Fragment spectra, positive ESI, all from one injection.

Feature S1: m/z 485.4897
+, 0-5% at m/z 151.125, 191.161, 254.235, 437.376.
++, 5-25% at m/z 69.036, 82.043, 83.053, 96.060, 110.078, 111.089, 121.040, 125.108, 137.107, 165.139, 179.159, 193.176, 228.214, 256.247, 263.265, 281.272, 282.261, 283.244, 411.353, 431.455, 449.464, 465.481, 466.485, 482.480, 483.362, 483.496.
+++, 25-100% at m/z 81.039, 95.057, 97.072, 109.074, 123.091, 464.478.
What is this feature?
By mass alone: 137.107 C8H13N2+, 123.091 C7H11N2+. Eluted at 7.6 min.

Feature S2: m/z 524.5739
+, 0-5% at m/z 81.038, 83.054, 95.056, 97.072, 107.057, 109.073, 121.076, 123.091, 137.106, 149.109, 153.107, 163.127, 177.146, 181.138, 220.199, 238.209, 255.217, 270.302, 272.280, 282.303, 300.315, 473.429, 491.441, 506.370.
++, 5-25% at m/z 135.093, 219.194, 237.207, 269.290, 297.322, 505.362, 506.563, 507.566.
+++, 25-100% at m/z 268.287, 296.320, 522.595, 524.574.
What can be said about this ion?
Precursor loses H2O to 506.563. By mass alone: 121.076 C7H9N2+. Eluted at 7.0 min.

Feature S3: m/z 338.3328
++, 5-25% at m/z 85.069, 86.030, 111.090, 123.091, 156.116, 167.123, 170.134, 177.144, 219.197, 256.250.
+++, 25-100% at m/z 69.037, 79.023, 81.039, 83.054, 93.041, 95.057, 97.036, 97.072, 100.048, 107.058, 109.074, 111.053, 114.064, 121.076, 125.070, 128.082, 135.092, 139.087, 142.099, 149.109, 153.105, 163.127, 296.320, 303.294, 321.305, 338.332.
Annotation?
Precursor loses NH3 to 321.305, H2O + NH3 to 303.294, C2H2O to 296.320. By mass alone: 121.076 C7H9N2+. Eluted at 6.8 min.

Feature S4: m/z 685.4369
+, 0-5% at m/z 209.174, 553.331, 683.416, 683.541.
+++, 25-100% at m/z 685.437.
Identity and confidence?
Ion formula C42H63NaO4P+; adduct and structure open. This ion alone may not settle the call. Eluted at 8.3 min.

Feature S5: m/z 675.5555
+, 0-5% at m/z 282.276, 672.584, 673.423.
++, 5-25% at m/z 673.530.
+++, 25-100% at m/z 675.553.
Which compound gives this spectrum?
Likely inorganic or metal-containing ion. A better scan would help confirm this. Eluted at 8.9 min.

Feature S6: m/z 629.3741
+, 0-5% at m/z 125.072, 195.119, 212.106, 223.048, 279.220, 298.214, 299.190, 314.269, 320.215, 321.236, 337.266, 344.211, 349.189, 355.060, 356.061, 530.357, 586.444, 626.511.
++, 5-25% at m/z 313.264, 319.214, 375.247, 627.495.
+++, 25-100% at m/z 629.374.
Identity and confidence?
Tentative composition C38H55NaO4P+. This ion alone may not settle the call. Eluted at 7.8 min.

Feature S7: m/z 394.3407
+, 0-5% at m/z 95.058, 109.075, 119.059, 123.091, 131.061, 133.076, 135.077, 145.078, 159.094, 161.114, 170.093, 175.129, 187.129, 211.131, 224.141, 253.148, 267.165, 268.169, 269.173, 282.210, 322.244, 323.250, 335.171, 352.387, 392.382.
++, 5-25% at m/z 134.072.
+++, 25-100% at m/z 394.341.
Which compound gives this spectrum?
By mass alone: 170.093 C7H12N3O2+, 133.076 C8H9N2+, 131.061 C8H7N2+, 123.091 C7H11N2+. Eluted at 7.3 min.

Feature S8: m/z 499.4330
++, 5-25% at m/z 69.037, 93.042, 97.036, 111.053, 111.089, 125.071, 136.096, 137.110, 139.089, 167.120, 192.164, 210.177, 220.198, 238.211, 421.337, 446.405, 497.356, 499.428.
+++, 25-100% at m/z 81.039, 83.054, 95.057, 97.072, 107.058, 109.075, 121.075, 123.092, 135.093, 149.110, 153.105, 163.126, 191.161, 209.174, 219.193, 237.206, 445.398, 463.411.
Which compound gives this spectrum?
Precursor loses 2 H2O to 463.411. By mass alone: 125.071 C6H9N2O+. Eluted at 6.7 min.

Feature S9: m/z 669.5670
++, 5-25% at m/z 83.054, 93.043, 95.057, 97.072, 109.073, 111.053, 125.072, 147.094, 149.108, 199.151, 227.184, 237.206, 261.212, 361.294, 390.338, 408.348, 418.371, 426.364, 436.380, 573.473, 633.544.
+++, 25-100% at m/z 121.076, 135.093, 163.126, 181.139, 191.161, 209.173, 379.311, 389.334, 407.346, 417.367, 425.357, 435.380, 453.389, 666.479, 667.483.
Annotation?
Precursor loses 2 H2O to 633.544. By mass alone: 121.076 C7H9N2+. Eluted at 7.4 min.

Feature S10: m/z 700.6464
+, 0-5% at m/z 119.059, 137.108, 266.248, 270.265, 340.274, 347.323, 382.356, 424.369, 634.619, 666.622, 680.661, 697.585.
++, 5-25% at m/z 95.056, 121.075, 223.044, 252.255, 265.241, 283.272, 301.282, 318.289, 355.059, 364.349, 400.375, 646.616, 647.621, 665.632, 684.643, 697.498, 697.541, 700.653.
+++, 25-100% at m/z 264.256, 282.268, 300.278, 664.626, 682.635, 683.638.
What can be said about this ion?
Tentative composition C42H86NO6+. A better scan would help confirm this. Some main peaks are unassigned, so the spectrum may be mixed. Eluted at 7.4 min.

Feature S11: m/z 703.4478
+, 0-5% at m/z 355.061, 496.267, 552.337, 608.389, 664.460, 701.573.
++, 5-25% at m/z 439.198, 701.422.
+++, 25-100% at m/z 495.262 [C28H41NaO4P+], 551.328 [C34H48O4P+], 607.391 [C38H56O4P+ loss of C4H9NaO], 663.453.
Best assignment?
Tentative composition C42H65NaO5P+. Eluted at 8.5 min.

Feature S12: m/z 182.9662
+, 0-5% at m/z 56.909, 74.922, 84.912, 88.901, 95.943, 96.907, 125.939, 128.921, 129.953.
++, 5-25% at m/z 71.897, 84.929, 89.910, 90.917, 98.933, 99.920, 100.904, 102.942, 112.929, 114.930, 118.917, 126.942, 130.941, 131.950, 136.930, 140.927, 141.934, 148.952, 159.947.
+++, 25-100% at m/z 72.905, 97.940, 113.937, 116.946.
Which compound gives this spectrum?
Likely inorganic or metal-containing ion. Eluted at 9.7 min.

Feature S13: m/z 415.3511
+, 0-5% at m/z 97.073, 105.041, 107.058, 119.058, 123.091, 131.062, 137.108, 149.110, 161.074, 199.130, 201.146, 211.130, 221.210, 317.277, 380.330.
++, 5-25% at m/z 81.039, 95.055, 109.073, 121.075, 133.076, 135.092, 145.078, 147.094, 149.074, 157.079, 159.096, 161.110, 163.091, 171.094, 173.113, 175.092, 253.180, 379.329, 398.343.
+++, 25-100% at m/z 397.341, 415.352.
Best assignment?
Precursor loses H2O to 397.341, 2 H2O to 379.329. By mass alone: 135.092 C8H11N2+, 133.076 C8H9N2+. Eluted at 6.8 min.

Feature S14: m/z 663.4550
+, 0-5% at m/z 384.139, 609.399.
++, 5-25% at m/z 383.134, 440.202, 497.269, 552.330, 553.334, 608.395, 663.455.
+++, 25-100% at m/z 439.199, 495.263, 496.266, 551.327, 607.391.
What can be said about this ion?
Ion formula C42H64O4P+; adduct and structure open. A better scan would help confirm this. Eluted at 8.4 min.

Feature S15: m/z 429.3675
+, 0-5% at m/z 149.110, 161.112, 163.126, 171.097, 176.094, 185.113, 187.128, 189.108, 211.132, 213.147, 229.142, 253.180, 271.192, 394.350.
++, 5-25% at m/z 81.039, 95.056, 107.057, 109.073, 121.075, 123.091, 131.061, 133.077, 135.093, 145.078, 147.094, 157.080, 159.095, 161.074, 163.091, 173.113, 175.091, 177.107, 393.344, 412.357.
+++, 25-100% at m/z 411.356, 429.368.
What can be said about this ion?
Precursor loses H2O to 411.356, 2 H2O to 393.344. Eluted at 7.0 min.

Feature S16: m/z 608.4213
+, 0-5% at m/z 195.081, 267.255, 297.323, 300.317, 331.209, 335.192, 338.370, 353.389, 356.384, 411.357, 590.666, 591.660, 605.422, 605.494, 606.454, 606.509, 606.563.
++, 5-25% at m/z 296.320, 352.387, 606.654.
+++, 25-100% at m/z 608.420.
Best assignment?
Tentative composition C36H60NNaO3P+. This ion alone may not settle the call. Eluted at 8.0 min.

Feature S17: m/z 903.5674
+, 0-5% at m/z 459.215, 473.229 [C25H33N2O7+], 493.252, 516.244, 522.254, 533.253 [C32H37O7+], 549.279, 591.260 [C35H35N4O5+], 594.280, 608.288, 636.292, 663.308, 703.350 [C42H47N4O6+], 888.565.
++, 5-25% at m/z 460.221 [C24H32N2O7+•], 461.226, 492.250 [C28H34N3O5+], 505.223, 515.242, 519.236, 521.247, 547.269, 548.274 [C31H38N3O6+], 576.268, 593.277 [C35H37N4O5+], 607.286, 635.287 [C37H39N4O6+], 662.306, 885.559, 886.562 [C55H74N4O6+•], 887.569.
+++, 25-100% at m/z 520.245 [C29H34N3O6+], 575.264 [C35H35N4O4+], 606.283, 661.302 [C39H41N4O6+], 903.567 [C55H75N4O7+ (precursor)].
Which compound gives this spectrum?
Likely formula C55H74N4O7 ([M+H]+, ion C55H75N4O7+). A better scan would help confirm this. Eluted at 8.9 min.

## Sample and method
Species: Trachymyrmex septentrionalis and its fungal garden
Instrument: impact HD
Extract: dichloromethane:methanol 2:1
Latitude and longitude as deposited: 34.59 N, 78.45 W
Material: fungus garden
Title: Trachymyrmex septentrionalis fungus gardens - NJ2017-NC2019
Keywords: Trachymyrmex septentrionalis, Fungus garden, Fungus-growing ants
Accession: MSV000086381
